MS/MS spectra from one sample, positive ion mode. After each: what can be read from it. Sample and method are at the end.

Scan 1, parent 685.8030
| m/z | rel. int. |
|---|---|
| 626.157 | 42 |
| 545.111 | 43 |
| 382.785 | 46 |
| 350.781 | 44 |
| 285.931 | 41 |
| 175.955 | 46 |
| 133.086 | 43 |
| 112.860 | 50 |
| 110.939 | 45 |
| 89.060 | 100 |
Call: Likely inorganic or metal-containing ion. Confidence 0.65. Eluted at 1 s. CE 35.

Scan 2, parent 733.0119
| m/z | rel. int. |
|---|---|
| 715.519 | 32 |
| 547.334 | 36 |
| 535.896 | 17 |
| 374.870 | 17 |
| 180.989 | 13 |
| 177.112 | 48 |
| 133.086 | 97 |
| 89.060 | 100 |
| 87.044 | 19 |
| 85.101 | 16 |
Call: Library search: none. No confident formula. By mass alone: 133.086 C6H13O3+, 89.060 C4H9O2+, 87.044 C4H7O2+, 85.101 C6H13+. Commonly read as 133.086 (polyethylene glycol unit), 89.060 (polyethylene glycol unit), though other structures fit. Eluted at 8 s. CE 35.

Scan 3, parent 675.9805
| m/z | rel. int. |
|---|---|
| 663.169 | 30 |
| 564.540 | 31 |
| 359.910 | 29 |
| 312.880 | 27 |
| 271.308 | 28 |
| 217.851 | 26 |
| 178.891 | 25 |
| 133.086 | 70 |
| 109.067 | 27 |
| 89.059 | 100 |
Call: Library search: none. No confident formula. By mass alone: 133.086 C6H13O3+, 89.059 C4H9O2+. Commonly read as 133.086 (polyethylene glycol unit), 89.059 (polyethylene glycol unit), though other structures fit. Eluted at 16 s. CE 35.

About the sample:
Organism: Homo sapiens
Acquired on: Obitrap ID-X Tribrid
This injection: time: 2-10 days (fresh, pre-placement); material: tibial bone; clinical group: deceased body donor; decomposition stage: Fresh; method: reversed-phase C18, positive ESI, lipidomics
Data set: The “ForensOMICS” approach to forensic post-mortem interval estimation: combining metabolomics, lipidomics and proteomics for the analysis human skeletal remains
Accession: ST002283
